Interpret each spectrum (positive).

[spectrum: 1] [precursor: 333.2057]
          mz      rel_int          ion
     262.183         0.12
     233.088         0.11
     216.090         0.12
     201.097         0.17
     199.113         0.10   C14H15O+
     183.085         0.11
     181.107         0.11
     169.066         0.11    C12H9O+
     161.098         0.15
     149.096         0.18   C10H13O+
     149.061         1.00    C9H9O2+
     133.108         0.12
     131.085         0.16    C10H11+
     128.079         0.10
     128.063         0.30
     109.107         0.11
     107.052         0.19
     105.034         1.00     C7H5O+
      97.994         0.10
      91.054         0.16      C7H7+
      79.051         0.11
      77.037         0.12      C6H5+
END
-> Likely formula C20H28O4 ([M+H]+, ion C20H29O4+). (p = 0.77). Retention 5.3 min.

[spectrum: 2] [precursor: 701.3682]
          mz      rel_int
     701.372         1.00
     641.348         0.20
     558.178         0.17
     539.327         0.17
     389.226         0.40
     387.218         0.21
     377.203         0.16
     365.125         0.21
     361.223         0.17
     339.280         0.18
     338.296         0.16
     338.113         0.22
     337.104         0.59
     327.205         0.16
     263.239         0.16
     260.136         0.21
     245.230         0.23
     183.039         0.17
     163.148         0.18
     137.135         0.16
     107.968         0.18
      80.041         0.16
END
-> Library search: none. No confident formula. Precursor loses C2H4O2 to 641.348. By mass alone: 163.148 C12H19+. Retention 5.9 min.

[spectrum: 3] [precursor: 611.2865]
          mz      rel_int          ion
     611.287         1.00 C35H39N4O6+ (precursor)
     567.297         0.36 C34H39N4O4+ (loss of CO2)
     540.259         0.12
     539.241         0.13
     538.258         0.24 C34H36NO5+ (loss of CH3N3O)
     505.276         0.14
     494.277         0.14
     465.226         0.14
     461.176         0.12  C31H25O4+
     429.077         0.15
     422.242         0.14 C25H32N3O3+
     389.187         0.13
     385.240         0.13
     337.114         0.43 C14H17N4O6+
     312.867         0.13
     231.123         0.13
     211.140         0.12 C6H19N4O4+
     184.981         0.17
     143.990         0.13
     135.080         0.25    C9H11O+
     123.082         0.17
     103.060         0.15
END
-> Tentative composition C35H39N4O6+. A better scan would help confirm this. (p = 0.71). Retention 6.4 min.

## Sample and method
Organism: Porites
MS platform: maXis
Study design: Coral (Porites) samples were collected to allow 3D visualization of the coral metabolome.
Material: coral tissue
Dataset: 3D Coral Metabolomics
MassIVE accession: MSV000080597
